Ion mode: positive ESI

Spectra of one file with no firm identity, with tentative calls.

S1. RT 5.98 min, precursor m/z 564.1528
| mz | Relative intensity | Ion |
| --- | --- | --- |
| 560.230 | 6 |  |
| 458.144 | 9 | C25H21FN5OS+ |
| 456.110 | 10 |  |
| 455.107 | 33 | C21H21N5O3S2+• |
| 442.121 | 24 |  |
| 441.117 | 80 | C25H18FN4OS+ |
| 377.126 | 6 |  |
| 376.122 | 44 | C20H18N5OS+ |
| 362.107 | 12 |  |
| 349.094 | 19 |  |
| 348.091 | 100 | C18H14N5OS+ |
| 332.071 | 4 | C20H11FNO3+ |
| 158.963 | 24 |  |
| 120.995 | 4 | C3H5O3S+ |
Annotation?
Tentative composition C28H27FN5O3S2+.
Chance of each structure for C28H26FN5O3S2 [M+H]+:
11% CS(=O)(=O)CCNCc1csc(-c2ccc3ncnc(Nc4ccc(OCc5cccc(F)c5)cc4)c3c2)n1
7% CS(=O)(=O)CCNCc1csc(-c2ccc3c(Nc4ccc(OCc5cccc(F)c5)cc4)ncnc3c2)n1
3% CS(=O)(=O)CCNCc1ncc(-c2ccc3ncnc(Nc4ccc(OCc5ccc(F)cc5)cc4)c3c2)s1
79% none of these

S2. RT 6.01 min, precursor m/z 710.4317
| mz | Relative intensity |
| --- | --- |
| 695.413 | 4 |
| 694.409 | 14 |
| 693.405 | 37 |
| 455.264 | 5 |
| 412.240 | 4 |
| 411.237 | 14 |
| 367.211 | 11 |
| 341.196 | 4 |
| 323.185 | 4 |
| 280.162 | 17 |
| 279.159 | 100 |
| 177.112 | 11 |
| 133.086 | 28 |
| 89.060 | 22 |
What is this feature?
Precursor loses NH3 to 693.405. Small ions: 133.086 C6H13O3+, 89.060 C4H9O2+.

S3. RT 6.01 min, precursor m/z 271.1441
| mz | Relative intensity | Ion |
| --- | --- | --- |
| 136.093 | 9 |  |
| 135.092 | 100 | C8H11N2+ |
| 107.069 | 3 |  |
Annotation?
Likely formula C16H18N2O2 ([M+H]+, ion C16H19N2O2+).

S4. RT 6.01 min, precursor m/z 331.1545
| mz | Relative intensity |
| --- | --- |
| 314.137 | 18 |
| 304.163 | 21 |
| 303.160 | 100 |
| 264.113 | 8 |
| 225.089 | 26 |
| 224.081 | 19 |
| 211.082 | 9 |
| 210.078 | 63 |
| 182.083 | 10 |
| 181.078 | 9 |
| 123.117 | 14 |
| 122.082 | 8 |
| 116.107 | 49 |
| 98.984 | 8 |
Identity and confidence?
Precursor loses CO to 303.160. Small ions: 123.117 C9H15+, 116.107 C6H14NO+.

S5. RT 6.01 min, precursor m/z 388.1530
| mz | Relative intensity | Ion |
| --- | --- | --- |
| 301.176 | 29 |  |
| 279.164 | 4 |  |
| 278.161 | 39 | C13H20N5O2+ |
| 278.058 | 18 |  |
| 277.067 | 9 |  |
| 276.064 | 80 | C12H11ClN5O+ |
| 261.156 | 23 |  |
| 260.150 | 100 | C13H18N5O+ |
| 204.087 | 23 | C9H10N5O+ |
| 202.108 | 7 | C10H12N5+ |
| 149.068 | 6 |  |
| 148.064 | 7 | C5H11ClN3+ |
| 113.096 | 8 | C7H13O+ |
| 105.070 | 6 | C8H9+ |
Annotation?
Tentative composition C19H23ClN5O2+.

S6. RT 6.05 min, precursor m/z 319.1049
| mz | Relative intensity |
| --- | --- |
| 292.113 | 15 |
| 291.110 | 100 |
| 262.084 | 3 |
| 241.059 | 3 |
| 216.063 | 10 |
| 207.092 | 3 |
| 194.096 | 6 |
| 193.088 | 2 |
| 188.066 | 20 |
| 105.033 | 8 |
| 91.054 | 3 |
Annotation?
Precursor loses CO to 291.110. Candidate ion formulas, none certain: C12H20N2O6P+ 0.28.

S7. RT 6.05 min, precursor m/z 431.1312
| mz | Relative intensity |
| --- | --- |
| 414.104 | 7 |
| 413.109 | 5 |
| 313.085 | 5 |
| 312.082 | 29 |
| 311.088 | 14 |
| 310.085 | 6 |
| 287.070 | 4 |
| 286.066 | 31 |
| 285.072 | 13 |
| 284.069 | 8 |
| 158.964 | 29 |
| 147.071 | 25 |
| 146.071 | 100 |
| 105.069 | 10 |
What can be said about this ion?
Precursor loses C6H10O4 to 285.072. Small ions: 146.071 C8H8N3+.

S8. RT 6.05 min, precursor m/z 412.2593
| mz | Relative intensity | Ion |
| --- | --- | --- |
| 264.178 | 15 |  |
| 263.175 | 100 | C15H23N2O2+ |
| 155.119 | 7 |  |
| 113.107 | 2 |  |
| 101.107 | 4 |  |
| 98.084 | 3 |  |
What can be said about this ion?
Likely formula C24H33N3O3 ([M+H]+, ion C24H34N3O3+).
Chance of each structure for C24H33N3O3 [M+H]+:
12% COc1cccc(OCCCN2CCN(CC(=O)Nc3c(C)cccc3C)CC2)c1 (in silico)
4% COc1ccccc1OCCCN1CCN(CC(=O)Nc2ccc(C)cc2C)CC1 (in silico)
84% none of these
